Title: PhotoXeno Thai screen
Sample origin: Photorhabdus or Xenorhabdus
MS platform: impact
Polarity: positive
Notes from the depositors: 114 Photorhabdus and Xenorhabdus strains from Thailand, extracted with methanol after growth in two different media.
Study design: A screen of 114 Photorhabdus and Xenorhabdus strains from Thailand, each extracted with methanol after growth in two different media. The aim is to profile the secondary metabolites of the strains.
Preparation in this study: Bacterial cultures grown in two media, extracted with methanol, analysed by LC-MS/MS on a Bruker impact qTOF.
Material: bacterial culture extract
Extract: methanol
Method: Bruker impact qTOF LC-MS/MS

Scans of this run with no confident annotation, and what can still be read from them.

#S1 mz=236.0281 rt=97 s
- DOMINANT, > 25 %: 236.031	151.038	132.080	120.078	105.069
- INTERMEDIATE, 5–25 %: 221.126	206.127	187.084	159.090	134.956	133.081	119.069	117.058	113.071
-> Small ions: 119.069 C5H11O3+. Formula: undetermined. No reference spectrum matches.

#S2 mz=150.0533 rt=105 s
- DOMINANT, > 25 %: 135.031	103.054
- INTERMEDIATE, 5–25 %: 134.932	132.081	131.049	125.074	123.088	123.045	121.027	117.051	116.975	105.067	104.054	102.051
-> Best ion formula, uncertain: C8H8NO2+.

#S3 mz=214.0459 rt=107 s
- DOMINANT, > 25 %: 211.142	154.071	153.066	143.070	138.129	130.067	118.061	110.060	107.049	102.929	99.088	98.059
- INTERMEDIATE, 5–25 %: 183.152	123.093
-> Best ion formula, uncertain: C10H9NNaO3+. Another ion of the same compound would help confirm this. Some main peaks are unassigned, so the spectrum may be mixed.

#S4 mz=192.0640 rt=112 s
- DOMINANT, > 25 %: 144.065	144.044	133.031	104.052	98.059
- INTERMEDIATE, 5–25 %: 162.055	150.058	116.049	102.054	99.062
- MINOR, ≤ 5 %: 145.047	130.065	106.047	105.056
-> Composition C10H10NO3+; not identified further. This scan alone may not settle the call.

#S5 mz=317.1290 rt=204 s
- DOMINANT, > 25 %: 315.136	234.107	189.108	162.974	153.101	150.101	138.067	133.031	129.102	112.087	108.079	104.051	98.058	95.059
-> Formula: undetermined. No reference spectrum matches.

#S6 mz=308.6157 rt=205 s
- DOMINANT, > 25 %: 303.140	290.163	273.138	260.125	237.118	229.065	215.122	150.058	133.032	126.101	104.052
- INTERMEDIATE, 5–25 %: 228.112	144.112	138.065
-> Formula: undetermined. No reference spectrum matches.

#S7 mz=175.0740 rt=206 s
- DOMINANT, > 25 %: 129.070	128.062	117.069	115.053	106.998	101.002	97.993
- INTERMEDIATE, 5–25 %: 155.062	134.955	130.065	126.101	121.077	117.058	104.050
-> Mass differences fit CH2O2 to 129.070, C2H4O2 to 115.053. Assigned ions: 129.070 C10H9+, 117.069 C9H9+, 115.053 C9H7+. Best ion formula, uncertain: C11H11O2+. Some main peaks are unassigned, so the spectrum may be mixed.

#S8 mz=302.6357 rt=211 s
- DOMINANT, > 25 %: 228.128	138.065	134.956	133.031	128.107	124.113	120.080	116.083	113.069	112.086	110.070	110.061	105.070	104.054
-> Formula: undetermined. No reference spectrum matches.

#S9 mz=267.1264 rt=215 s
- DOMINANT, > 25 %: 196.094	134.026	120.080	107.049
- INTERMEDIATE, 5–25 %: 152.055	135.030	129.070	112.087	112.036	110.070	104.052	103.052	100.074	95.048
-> Formula: undetermined. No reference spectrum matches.

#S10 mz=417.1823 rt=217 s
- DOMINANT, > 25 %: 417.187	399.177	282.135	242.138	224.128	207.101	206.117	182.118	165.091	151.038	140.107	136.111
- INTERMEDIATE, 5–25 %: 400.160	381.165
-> Mass differences fit 2 H2O to 381.165. Assigned ions: 224.128 C12H18NO3+, 207.101 C12H15O3+, 206.117 C12H16NO2+. Best ion formula, uncertain: C18H29N2O9+. (p = 0.78)

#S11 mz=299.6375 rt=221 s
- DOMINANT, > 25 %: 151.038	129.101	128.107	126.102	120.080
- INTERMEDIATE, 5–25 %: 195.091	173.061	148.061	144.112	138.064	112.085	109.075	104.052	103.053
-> Formula: undetermined. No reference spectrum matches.

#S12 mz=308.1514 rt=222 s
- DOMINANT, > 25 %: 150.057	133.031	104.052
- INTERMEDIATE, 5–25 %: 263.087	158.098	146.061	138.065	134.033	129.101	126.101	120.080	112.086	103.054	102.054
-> Small ions: 102.054 C4H8NO2+. Ranked ion formulas (unconfirmed): C13H26NO5S+ (80% of fragment height). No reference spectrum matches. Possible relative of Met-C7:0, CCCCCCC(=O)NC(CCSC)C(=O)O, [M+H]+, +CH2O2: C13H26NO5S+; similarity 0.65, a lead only.

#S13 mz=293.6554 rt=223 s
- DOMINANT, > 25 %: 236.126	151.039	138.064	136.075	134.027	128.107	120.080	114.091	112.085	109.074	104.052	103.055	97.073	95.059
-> Formula: undetermined. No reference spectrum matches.

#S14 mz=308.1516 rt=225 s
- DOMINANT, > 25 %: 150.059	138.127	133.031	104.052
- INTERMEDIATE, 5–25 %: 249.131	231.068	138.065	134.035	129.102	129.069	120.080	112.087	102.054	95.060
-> Main product ions: 150.059 C5H12NO2S+, 138.127 C9H16N+, 133.031 C5H9O2S+, 120.080 C8H10N+, 104.052 C4H10NS+, 102.054 C4H8NO2+. Best ion formula, uncertain: C13H26NO5S+. (p = 0.68)

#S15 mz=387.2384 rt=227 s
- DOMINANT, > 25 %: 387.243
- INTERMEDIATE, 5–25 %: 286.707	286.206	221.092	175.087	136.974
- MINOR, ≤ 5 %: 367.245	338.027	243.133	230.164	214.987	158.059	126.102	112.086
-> Formula: undetermined. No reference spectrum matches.

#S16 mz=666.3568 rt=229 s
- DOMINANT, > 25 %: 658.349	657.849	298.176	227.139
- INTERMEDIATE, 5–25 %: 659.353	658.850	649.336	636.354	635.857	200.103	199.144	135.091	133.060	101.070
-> Mass differences fit NH3 to 649.336. Small ions: 101.070 C4H9N2O+. Formula: undetermined. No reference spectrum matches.

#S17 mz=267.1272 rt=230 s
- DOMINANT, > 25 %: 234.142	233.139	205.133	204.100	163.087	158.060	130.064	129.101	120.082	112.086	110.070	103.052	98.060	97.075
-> Mass differences fit H2S to 233.139. Formula: undetermined. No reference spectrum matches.

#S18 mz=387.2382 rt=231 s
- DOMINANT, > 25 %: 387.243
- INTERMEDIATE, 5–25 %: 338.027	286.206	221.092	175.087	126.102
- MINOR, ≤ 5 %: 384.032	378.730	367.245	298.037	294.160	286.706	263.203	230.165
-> Formula: undetermined. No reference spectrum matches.

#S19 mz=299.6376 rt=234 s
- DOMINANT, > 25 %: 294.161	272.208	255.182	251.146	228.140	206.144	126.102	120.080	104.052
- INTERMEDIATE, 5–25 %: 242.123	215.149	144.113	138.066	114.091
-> Formula: undetermined. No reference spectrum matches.

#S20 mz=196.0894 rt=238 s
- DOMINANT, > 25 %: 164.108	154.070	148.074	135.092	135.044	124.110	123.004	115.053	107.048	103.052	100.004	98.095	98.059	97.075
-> Formula: undetermined. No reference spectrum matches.

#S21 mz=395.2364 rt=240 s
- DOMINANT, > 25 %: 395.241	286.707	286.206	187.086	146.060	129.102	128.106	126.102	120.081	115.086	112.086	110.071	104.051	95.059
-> Small ions: 115.086 C5H11N2O+. Formula: undetermined. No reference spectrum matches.

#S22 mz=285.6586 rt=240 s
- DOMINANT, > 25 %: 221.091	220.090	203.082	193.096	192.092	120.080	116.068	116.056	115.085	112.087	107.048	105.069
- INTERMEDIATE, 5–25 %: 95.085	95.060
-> Formula: undetermined. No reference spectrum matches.

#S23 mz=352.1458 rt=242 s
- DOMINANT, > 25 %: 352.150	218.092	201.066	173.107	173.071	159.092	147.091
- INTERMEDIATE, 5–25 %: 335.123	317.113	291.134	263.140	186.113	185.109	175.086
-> Main product ions: 218.092 C11H12N3O2+, 201.066 C11H9N2O2+, 173.107 C11H13N2+, 173.071 C10H9N2O+, 159.092 C10H11N2+, 147.091 C9H11N2+. [M+H]+ of C16H21N3O6; best candidate, uncertain: Cc1cc2nc(C(N)=O)c(=O)n(CC(O)C(O)C(O)CO)c2cc1C. (p = 0.60).
Possible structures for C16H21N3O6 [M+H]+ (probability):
Cc1cc2nc(C(N)=O)c(=O)n(CC(O)C(O)C(O)CO)c2cc1C, p=0.60
Cc1ccc2nc(C(N)=O)c(=O)n(CC(O)C(O)C(O)CO)c2c1C, p=0.08
something else, p=0.32

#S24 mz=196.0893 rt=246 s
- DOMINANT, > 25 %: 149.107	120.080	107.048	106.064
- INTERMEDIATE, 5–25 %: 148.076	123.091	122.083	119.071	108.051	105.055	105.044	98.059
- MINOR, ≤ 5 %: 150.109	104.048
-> Ranked ion formulas (unconfirmed): C9H14N3S+ (69% of fragment height). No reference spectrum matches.

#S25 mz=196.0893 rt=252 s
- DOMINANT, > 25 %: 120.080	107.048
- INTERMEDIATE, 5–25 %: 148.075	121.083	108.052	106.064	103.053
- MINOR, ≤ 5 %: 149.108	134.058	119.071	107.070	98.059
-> Ranked ion formulas (unconfirmed): C9H14N3S+ (60% of fragment height). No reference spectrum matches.

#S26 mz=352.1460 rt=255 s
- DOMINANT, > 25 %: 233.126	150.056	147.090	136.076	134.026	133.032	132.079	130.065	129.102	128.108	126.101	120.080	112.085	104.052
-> Best ion formula, uncertain: C16H22N3O6+. This scan alone may not settle the call. (p = 0.73).
Possible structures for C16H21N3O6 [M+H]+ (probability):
Cc1cc2nc(C(N)=O)c(=O)n(CC(O)C(O)C(O)CO)c2cc1C, p=0.37
Cc1ccc2nc(C(N)=O)c(=O)n(CC(O)C(O)C(O)CO)c2c1C, p=0.05
something else, p=0.58

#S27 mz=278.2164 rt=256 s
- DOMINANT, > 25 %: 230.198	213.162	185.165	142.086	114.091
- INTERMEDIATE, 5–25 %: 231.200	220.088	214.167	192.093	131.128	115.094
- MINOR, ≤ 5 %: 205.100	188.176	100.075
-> Small ions: 131.128 C5H15N4+. Ranked ion formulas (unconfirmed): C11H28N5O3+ (58% of fragment height). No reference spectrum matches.

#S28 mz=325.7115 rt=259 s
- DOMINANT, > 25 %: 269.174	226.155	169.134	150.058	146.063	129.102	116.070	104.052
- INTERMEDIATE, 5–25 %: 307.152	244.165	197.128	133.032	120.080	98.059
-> Small ions: 116.070 C5H10NO2+. Formula: undetermined. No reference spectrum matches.

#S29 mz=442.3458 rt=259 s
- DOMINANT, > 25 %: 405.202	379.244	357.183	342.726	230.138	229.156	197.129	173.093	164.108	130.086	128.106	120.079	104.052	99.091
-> Small ions: 99.091 C5H11N2+. Formula: undetermined. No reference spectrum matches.
